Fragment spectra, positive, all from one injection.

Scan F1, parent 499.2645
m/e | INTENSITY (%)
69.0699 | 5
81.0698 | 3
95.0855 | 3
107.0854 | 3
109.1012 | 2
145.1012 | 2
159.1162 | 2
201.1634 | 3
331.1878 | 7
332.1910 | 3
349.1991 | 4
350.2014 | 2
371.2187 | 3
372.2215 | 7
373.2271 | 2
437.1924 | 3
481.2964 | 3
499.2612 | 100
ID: By mass alone: 159.1162 C12H15+, 145.1012 C11H13+, 109.1012 C8H13+, 107.0854 C8H11+, 95.0855 C7H11+, 81.0698 C6H9+, 69.0699 C5H9+. No confident formula. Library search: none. Retention 341 s.

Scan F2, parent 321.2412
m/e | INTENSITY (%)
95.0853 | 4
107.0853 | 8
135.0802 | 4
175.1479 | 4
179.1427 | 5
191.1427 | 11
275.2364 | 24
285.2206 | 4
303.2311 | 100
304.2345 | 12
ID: [M+H]+ of C20H32O3; a weak lead is 12,15-Epoxy-13,14-dimethyloctadeca-12,14,16-trienoic acid, CC=Cc1oc(CCCCCCCCCCC(=O)O)c(C)c1C or something close to it. Retention 341 s.
Candidates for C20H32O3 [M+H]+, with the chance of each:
  12,15-Epoxy-13,14-dimethyloctadeca-12,14,16-trienoic acid, CC=Cc1oc(CCCCCCCCCCC(=O)O)c(C)c1C 55%
  6-Oxocativic acid, CC1=CC(=O)C2C(C)(C)CCCC2(C)C1CCC(C)CC(=O)O 6%
  not listed 39%
Peak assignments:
  m/z 95.0853 C7H11+
  m/z 107.0853 C8H11+
  m/z 135.0802 C9H11O+
  m/z 175.1479 C13H19+
  m/z 179.1427 C12H19O+
  m/z 191.1427 C13H19O+
  m/z 275.2364 C19H31O+ loss of CH2O2
  m/z 285.2206 C20H29O+ loss of 2 H2O
  m/z 303.2311 C20H31O2+ loss of H2O

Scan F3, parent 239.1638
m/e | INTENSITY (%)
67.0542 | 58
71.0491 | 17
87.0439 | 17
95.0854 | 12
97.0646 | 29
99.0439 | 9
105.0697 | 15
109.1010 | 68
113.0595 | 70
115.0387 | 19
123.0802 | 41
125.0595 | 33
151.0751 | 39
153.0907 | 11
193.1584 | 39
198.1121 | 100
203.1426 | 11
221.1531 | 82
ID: Best ion formula, uncertain: C14H23O3+. Retention 342 s.
Peak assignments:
  m/z 67.0542 C5H7+
  m/z 71.0491 C4H7O+
  m/z 87.0439 C4H7O2+
  m/z 95.0854 C7H11+
  m/z 97.0646 C6H9O+
  m/z 99.0439 C5H7O2+
  m/z 105.0697 C8H9+
  m/z 109.1010 C8H13+
  m/z 113.0595 C6H9O2+
  m/z 115.0387 C5H7O3+
  m/z 123.0802 C8H11O+
  m/z 125.0595 C7H9O2+
  m/z 151.0751 C9H11O2+ loss of C5H12O
  m/z 153.0907 C9H13O2+ loss of C5H10O
  m/z 193.1584 C13H21O+ loss of CH2O2
  m/z 203.1426 C14H19O+ loss of 2 H2O
  m/z 221.1531 C14H21O2+ loss of H2O

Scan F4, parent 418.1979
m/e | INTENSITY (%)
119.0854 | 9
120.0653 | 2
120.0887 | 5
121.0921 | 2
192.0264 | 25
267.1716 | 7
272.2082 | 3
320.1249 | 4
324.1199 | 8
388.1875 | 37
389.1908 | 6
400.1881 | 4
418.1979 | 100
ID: Best ion formula, uncertain: C24H29NNaO4+. This ion alone may not settle the call. Retention 342 s.
Peak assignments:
  m/z 119.0854 C9H11+
  m/z 120.0653 C4H10NO3+
  m/z 192.0264 C7H7NNaO4+
  m/z 267.1716 C17H24NaO+
  m/z 320.1249 C18H19NNaO3+ loss of C6H10O
  m/z 324.1199 C17H19NNaO4+ loss of C7H10
  m/z 388.1875 C23H27NNaO3+ loss of CH2O
  m/z 400.1881 C24H27NNaO3+ loss of H2O
  m/z 418.1979 precursor

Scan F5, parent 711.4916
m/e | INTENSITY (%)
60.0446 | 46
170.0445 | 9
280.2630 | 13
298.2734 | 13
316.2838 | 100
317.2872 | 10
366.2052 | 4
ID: By mass alone: 170.0445 C7H8NO4+, 60.0446 C2H6NO+. No confident formula. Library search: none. Retention 343 s.

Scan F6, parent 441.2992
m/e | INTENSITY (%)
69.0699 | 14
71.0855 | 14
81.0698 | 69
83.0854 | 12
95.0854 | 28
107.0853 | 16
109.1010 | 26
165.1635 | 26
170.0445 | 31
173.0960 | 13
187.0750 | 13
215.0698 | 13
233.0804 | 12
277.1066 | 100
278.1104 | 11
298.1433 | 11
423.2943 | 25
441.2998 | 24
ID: Best ion formula, uncertain: C28H41O4+. Retention 343 s.
Peak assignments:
  m/z 69.0699 C5H9+
  m/z 71.0855 C5H11+
  m/z 81.0698 C6H9+
  m/z 83.0854 C6H11+
  m/z 95.0854 C7H11+
  m/z 107.0853 C8H11+
  m/z 109.1010 C8H13+
  m/z 165.1635 C12H21+
  m/z 173.0960 C12H13O+
  m/z 187.0750 C12H11O2+
  m/z 215.0698 C13H11O3+
  m/z 233.0804 C13H13O4+
  m/z 441.2998 precursor

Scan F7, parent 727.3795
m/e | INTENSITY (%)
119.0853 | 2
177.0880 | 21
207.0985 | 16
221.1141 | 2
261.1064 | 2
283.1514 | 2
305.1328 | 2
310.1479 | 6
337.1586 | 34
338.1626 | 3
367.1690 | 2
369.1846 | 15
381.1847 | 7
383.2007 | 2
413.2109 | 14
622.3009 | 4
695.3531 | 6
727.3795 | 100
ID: Best ion formula, uncertain: C27H52N12NaO10+. Retention 345 s.
Candidates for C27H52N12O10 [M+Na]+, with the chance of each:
  COCN(COC)c1nc(N(COC)COC)nc(N(COC)CN(COC)c2nc(N(COC)COC)nc(N(COC)COC)n2)n1 46%
  not listed 54%
Peak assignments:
  m/z 119.0853 C9H11+
  m/z 261.1064 C9H14N6NaO2+
  m/z 310.1479 C11H21N5NaO4+
  m/z 622.3009 C23H41N11NaO8+
  m/z 695.3531 C26H48N12NaO9+ loss of CH4O
  m/z 727.3795 precursor

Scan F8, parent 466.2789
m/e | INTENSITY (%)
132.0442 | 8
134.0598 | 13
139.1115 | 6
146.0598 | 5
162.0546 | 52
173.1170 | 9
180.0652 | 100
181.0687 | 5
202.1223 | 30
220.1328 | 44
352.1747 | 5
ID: Likely formula C25H39NO7 ([M+H]+, ion C25H40NO7+). Retention 346 s.
Peak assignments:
  m/z 132.0442 C8H6NO+
  m/z 134.0598 C8H8NO+
  m/z 139.1115 C9H15O+
  m/z 146.0598 C9H8NO+
  m/z 162.0546 C9H8NO2+
  m/z 173.1170 C9H17O3+
  m/z 180.0652 C9H10NO3+
  m/z 202.1223 C13H16NO+
  m/z 220.1328 C13H18NO2+
  m/z 352.1747 C18H26NO6+

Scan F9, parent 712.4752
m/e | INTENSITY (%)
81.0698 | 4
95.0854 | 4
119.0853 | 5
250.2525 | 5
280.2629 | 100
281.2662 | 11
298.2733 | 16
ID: Candidate ion formulas, none certain: C37H66N3O10+ (89% of fragment height). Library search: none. Retention 346 s.

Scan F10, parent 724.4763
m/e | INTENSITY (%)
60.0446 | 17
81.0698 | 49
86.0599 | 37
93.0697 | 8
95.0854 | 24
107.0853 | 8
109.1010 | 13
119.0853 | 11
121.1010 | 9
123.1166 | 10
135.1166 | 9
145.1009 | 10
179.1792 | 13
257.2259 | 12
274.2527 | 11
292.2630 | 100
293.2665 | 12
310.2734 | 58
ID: Candidate ion formulas, none certain: C43H66NO8+ (96% of fragment height). The first would be C43H65NO8 as [M+H]+. If C43H66NO8+: main product ions: 310.2734 C19H36NO2+, 292.2630 C19H34NO+, 274.2527 C19H32N+, 257.2259 C19H29+, 179.1792 C13H23+, 145.1009 C11H13+, 135.1166 C10H15+, 123.1166 C9H15+, 119.0853 C9H11+, 109.1010 C8H13+, 107.0853 C8H11+, 95.0854 C7H11+, 93.0697 C7H9+, 86.0599 C4H8NO+, 81.0698 C6H9+, 60.0446 C2H6NO+. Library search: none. Retention 347 s.

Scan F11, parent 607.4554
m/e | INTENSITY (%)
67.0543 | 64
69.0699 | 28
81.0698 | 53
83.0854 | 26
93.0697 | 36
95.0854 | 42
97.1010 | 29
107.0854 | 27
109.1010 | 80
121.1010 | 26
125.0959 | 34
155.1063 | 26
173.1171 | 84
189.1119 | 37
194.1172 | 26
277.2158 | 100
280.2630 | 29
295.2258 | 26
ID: Best ion formula, uncertain: C36H63O7+. This ion alone may not settle the call. Retention 348 s.
Peak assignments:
  m/z 67.0543 C5H7+
  m/z 69.0699 C5H9+
  m/z 81.0698 C6H9+
  m/z 83.0854 C6H11+
  m/z 93.0697 C7H9+
  m/z 95.0854 C7H11+
  m/z 97.1010 C7H13+
  m/z 107.0854 C8H11+
  m/z 109.1010 C8H13+
  m/z 125.0959 C8H13O+
  m/z 155.1063 C9H15O2+
  m/z 173.1171 C9H17O3+
  m/z 189.1119 C9H17O4+
  m/z 277.2158 C18H29O2+
  m/z 295.2258 C18H31O3+

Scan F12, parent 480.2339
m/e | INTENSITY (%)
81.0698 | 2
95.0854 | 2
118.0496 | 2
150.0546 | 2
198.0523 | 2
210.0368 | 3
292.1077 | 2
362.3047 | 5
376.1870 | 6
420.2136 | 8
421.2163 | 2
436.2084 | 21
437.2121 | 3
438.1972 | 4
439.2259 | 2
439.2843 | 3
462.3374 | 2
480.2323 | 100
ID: Best ion formula, uncertain: C26H35NNaO6+. Retention 349 s.
Peak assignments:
  m/z 81.0698 C6H9+
  m/z 95.0854 C7H11+
  m/z 118.0496 C4H8NO3+
  m/z 150.0546 C8H8NO2+
  m/z 198.0523 C10H9NNaO2+
  m/z 210.0368 C7H9NNaO5+
  m/z 376.1870 C22H27NNaO3+
  m/z 420.2136 C24H31NNaO4+ loss of C2H4O2
  m/z 436.2084 C24H31NNaO5+ loss of C2H4O
  m/z 480.2323 precursor

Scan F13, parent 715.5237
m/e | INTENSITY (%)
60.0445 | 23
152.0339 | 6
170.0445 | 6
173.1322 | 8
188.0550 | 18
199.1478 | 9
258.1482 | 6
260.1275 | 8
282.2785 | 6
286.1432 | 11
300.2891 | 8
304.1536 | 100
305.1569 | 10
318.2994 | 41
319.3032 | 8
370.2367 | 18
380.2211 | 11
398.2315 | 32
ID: By mass alone: 173.1322 C13H17+, 170.0445 C7H8NO4+, 60.0445 C2H6NO+. No confident formula. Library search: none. Retention 350 s.

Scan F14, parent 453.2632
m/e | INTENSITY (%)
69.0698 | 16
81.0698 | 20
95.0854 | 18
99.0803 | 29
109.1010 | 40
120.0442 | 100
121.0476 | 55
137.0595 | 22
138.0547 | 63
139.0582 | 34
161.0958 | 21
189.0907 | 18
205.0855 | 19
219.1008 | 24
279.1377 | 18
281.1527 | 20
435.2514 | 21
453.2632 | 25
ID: The ion is C28H37O5+. A better scan would help confirm this. Retention 350 s.
Peak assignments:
  m/z 69.0698 C5H9+
  m/z 81.0698 C6H9+
  m/z 95.0854 C7H11+
  m/z 99.0803 C6H11O+
  m/z 109.1010 C8H13+
  m/z 137.0595 C8H9O2+
  m/z 161.0958 C11H13O+
  m/z 189.0907 C12H13O2+
  m/z 205.0855 C12H13O3+
  m/z 219.1008 C13H15O3+
  m/z 279.1377 C19H19O2+
  m/z 281.1527 C19H21O2+
  m/z 435.2514 C28H35O4+ loss of H2O
  m/z 453.2632 precursor

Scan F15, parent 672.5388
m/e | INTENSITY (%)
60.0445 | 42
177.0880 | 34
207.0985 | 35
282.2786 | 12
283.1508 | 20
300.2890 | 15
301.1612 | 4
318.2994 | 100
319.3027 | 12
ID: Best ion formula, uncertain: C38H74NO8+. Retention 351 s.
Peak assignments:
  m/z 60.0445 C2H6NO+
  m/z 282.2786 C18H36NO+
  m/z 300.2890 C18H38NO2+
  m/z 318.2994 C18H40NO3+

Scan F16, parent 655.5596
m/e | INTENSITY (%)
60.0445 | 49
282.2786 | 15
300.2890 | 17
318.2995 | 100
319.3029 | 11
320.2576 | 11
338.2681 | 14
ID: Best ion formula, uncertain: C38H75N2O6+. Retention 351 s.
Peak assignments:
  m/z 60.0445 C2H6NO+
  m/z 282.2786 C18H36NO+
  m/z 300.2890 C18H38NO2+
  m/z 318.2995 C18H40NO3+
  m/z 320.2576 C20H34NO2+
  m/z 338.2681 C20H36NO3+

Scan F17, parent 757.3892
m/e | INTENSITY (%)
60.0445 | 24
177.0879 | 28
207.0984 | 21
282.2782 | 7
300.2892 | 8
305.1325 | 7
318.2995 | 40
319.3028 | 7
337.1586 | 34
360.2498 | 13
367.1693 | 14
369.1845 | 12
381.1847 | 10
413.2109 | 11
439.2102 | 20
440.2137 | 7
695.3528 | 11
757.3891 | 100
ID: By mass alone: 60.0445 C2H6NO+. No confident formula. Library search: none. Retention 352 s.

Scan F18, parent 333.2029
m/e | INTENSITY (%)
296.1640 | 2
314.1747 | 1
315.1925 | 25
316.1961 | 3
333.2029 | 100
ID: Likely formula C18H30O4 ([M+Na]+, ion C18H30NaO4+). A better scan would help confirm this. Retention 352 s.
Peak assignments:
  m/z 315.1925 C18H28NaO3+ loss of H2O
  m/z 333.2029 precursor

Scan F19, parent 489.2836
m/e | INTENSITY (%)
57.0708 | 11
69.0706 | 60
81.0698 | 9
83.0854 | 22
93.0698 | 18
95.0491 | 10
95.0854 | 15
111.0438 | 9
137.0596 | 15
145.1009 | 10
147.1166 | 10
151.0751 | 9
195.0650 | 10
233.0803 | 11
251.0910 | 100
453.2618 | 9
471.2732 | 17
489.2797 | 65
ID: Mass differences fit H2O to 471.2732. By mass alone: 151.0751 C9H11O2+, 147.1166 C11H15+, 145.1009 C11H13+, 137.0596 C8H9O2+, 111.0438 C6H7O2+, 95.0854 C7H11+, 95.0491 C6H7O+, 93.0698 C7H9+, 83.0854 C6H11+, 81.0698 C6H9+. No confident formula. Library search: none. Retention 353 s.

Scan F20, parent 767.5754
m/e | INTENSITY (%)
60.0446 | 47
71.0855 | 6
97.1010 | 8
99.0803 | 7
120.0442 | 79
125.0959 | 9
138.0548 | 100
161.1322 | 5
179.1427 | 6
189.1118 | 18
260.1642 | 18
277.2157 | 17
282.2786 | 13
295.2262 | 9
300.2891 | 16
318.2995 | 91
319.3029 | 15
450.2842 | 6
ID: By mass alone: 161.1322 C12H17+, 138.0548 C7H8NO2+, 125.0959 C8H13O+, 99.0803 C6H11O+, 97.1010 C7H13+, 71.0855 C5H11+, 60.0446 C2H6NO+. No confident formula. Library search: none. Retention 353 s.

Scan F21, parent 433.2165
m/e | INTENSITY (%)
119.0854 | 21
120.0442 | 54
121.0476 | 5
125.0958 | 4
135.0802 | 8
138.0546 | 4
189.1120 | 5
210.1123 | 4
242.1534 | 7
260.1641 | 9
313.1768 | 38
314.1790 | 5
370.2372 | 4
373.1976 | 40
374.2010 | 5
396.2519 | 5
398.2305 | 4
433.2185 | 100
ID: By mass alone: 138.0546 C7H8NO2+, 135.0802 C9H11O+, 125.0958 C8H13O+, 119.0854 C9H11+. No confident formula. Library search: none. Retention 354 s.

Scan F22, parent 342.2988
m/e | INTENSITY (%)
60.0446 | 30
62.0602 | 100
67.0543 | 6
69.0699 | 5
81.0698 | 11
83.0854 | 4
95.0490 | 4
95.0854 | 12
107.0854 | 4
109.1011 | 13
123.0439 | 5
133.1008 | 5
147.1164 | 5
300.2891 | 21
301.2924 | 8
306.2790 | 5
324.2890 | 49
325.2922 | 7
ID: Likely formula C20H39NO3 ([M+H]+, ion C20H40NO3+). Likely class: Organonitrogen compounds. Retention 355 s.
Peak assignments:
  m/z 60.0446 C2H6NO+
  m/z 62.0602 C2H8NO+
  m/z 67.0543 C5H7+
  m/z 69.0699 C5H9+
  m/z 81.0698 C6H9+
  m/z 83.0854 C6H11+
  m/z 95.0490 C6H7O+
  m/z 95.0854 C7H11+
  m/z 107.0854 C8H11+
  m/z 109.1011 C8H13+
  m/z 123.0439 C7H7O2+
  m/z 133.1008 C10H13+
  m/z 147.1164 C11H15+
  m/z 300.2891 C18H38NO2+ loss of C2H2O
  m/z 306.2790 C20H36NO+ loss of 2 H2O
  m/z 324.2890 C20H38NO2+ loss of H2O

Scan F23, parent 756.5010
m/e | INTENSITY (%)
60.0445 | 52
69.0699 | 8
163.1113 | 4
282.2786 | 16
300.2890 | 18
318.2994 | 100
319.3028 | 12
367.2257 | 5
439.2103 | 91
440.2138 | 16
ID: By mass alone: 69.0699 C5H9+, 60.0445 C2H6NO+. No confident formula. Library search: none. Retention 355 s.

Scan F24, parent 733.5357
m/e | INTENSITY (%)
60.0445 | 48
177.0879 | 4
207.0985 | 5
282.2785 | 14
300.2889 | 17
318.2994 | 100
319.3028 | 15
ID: By mass alone: 60.0445 C2H6NO+. No confident formula. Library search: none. Retention 355 s.

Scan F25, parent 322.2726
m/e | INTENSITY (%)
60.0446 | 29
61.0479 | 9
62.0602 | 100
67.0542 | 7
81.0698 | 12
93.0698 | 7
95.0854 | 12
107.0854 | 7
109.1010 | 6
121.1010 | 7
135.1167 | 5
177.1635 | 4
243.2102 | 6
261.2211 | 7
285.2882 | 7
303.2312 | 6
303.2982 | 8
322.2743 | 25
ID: A weak lead: NAE 18:3, C20H35NO2, [M+H]+. Retention 355 s.
Peak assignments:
  m/z 60.0446 C2H6NO+
  m/z 62.0602 C2H8NO+
  m/z 67.0542 C5H7+
  m/z 81.0698 C6H9+
  m/z 93.0698 C7H9+
  m/z 95.0854 C7H11+
  m/z 107.0854 C8H11+
  m/z 109.1010 C8H13+
  m/z 135.1167 C10H15+
  m/z 177.1635 C13H21+
  m/z 243.2102 C18H27+ loss of C2H9NO2
  m/z 261.2211 C18H29O+ loss of C2H7NO
  m/z 322.2743 precursor

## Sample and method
Sample origin: Alternaria
Acquired on: Q Exactive
Preparation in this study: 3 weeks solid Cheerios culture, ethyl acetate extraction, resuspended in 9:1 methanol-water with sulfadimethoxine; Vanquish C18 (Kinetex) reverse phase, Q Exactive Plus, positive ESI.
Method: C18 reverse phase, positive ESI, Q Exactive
Extract: ethyl acetate
Time: 3 weeks
Material: fungal culture extract
Title: Chemical and Genetic Fungal Diversity
MassIVE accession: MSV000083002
